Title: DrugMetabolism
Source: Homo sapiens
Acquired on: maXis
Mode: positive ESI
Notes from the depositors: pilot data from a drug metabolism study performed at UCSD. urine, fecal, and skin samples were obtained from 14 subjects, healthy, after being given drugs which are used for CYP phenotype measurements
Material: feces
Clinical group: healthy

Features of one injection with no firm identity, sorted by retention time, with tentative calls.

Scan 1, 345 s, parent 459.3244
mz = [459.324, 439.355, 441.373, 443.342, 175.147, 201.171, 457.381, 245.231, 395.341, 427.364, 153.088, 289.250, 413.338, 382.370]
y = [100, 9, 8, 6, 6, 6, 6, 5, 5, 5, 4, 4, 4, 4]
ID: Best ion formula, uncertain: C30H44NaO2+. Another ion of the same compound would help confirm this.

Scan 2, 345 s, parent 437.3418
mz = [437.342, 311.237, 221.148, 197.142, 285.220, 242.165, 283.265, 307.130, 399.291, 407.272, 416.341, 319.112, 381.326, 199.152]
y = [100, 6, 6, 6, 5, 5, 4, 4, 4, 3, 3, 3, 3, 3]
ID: Best ion formula, uncertain: C30H45O2+. A better scan would help confirm this.

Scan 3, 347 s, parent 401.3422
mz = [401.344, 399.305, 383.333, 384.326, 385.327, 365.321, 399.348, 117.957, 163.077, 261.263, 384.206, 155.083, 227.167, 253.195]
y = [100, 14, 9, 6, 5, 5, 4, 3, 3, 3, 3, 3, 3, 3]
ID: Main product ions: 383.333 C27H43O+, 365.321 C27H41+, 155.083 C12H11+. Best ion formula, uncertain: C27H45O2+.

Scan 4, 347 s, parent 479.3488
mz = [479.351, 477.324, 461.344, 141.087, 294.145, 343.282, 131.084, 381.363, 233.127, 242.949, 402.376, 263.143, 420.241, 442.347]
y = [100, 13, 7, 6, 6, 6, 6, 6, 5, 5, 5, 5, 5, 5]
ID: Ion formula C30H48NaO3+; adduct and structure open. Another ion of the same compound would help confirm this.

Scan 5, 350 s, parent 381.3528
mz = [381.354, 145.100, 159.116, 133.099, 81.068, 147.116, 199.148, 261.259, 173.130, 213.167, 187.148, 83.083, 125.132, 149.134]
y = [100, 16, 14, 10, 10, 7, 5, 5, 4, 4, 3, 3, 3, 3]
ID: Fragment formulas: 159.116 C12H15+, 145.100 C11H13+. Best ion formula, uncertain: C28H45+. (p = 0.67)

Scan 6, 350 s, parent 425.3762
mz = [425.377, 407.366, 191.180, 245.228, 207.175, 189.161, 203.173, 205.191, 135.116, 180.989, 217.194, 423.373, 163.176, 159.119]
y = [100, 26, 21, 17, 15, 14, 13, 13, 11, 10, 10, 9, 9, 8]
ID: Fragments: 407.366 C30H47+, 245.228 C18H29+, 217.194 C16H25+, 207.175 C14H23O+, 191.180 C14H23+, 135.116 C10H15+. Ion formula C30H49O+; adduct and structure open.

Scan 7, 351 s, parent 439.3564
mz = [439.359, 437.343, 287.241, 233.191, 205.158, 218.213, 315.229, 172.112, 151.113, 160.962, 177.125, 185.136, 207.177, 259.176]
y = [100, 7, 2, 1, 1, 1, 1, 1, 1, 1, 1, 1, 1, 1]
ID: Peaks explained: 315.229 C21H31O2+, 233.191 C16H25O+, 205.158 C14H21O+, 177.125 C12H17O+. Best ion formula, uncertain: C30H47O2+.

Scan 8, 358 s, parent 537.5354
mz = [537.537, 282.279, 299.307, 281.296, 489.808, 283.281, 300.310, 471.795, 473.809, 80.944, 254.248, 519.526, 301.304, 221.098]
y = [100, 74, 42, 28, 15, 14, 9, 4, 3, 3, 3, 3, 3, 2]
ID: Best ion formula, uncertain: C34H69N2O2+. Likely class: Fatty Acyls. (p = 0.68).
Candidates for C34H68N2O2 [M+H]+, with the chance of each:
  N-[2-(hexadecanoylamino)ethyl]hexadecanamide, CCCCCCCCCCCCCCCC(=O)NCCNC(=O)CCCCCCCCCCCCCCC 32%
  2-hexyl-N-[2-(2-hexyldecanoylamino)ethyl]decanamide, CCCCCCCCC(CCCCCC)C(=O)NCCNC(=O)C(CCCCCC)CCCCCCCC 4%
  not listed 64%

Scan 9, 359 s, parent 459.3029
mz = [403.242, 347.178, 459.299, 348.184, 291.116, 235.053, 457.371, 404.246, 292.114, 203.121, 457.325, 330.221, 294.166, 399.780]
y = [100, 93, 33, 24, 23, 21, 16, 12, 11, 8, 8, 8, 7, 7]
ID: Assigned ions: 403.242 C24H36O3P+, 347.178 C20H28O3P+. Tentatively bis(2,4-ditert-butylphenyl) hydrogen phosphite, CC(C)(C)c1ccc(OP(O)Oc2ccc(C(C)(C)C)cc2C(C)(C)C)c(C(C)(C)C)c1 (C28H43O3P, [M+H]+). Likely class: Benzene and substituted derivatives. (p = 0.52).
Candidates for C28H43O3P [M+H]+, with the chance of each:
  bis(2,4-ditert-butylphenyl) hydrogen phosphite, CC(C)(C)c1ccc(OP(O)Oc2ccc(C(C)(C)C)cc2C(C)(C)C)c(C(C)(C)C)c1 52%
  bis(2,6-ditert-butylphenyl) hydrogen phosphite, CC(C)(C)c1cccc(C(C)(C)C)c1OP(O)Oc1c(C(C)(C)C)cccc1C(C)(C)C 3%
  not listed 45%

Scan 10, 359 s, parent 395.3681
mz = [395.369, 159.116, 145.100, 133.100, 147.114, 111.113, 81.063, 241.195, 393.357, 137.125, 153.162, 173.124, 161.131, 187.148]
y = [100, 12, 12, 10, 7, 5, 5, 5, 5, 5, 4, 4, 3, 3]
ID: Best ion formula, uncertain: C29H47+. A better scan would help confirm this.

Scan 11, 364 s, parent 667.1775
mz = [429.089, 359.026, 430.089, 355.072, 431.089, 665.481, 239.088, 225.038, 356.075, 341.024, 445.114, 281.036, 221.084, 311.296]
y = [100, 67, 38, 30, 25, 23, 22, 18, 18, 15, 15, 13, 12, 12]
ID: Likely siloxane background ion. A better scan would help confirm this. (p = 0.93)

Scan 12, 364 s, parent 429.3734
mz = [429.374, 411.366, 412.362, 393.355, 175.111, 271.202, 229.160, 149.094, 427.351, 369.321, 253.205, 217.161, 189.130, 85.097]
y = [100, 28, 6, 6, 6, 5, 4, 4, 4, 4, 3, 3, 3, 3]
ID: Fragment formulas: 271.202 C19H27O+, 175.111 C12H15O+, 149.094 C10H13O+. Best ion formula, uncertain: C29H49O2+.

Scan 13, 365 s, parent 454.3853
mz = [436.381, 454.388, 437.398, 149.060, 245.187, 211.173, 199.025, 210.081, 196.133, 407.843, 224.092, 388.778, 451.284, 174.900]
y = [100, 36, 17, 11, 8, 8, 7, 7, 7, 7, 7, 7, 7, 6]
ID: Best ion formula, uncertain: C27H52NO4+. A better scan would help confirm this. (p = 0.79)

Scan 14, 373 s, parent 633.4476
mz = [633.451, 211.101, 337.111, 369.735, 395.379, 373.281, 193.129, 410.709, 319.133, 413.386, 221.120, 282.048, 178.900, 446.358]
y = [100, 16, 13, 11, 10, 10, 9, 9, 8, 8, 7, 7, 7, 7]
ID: Best ion formula, uncertain: C39H62NaO5+. Another ion of the same compound would help confirm this.

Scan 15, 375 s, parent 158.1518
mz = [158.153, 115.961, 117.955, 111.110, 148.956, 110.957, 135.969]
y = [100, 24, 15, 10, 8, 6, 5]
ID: Likely inorganic or metal-containing ion. A better scan would help confirm this. (p = 0.77)
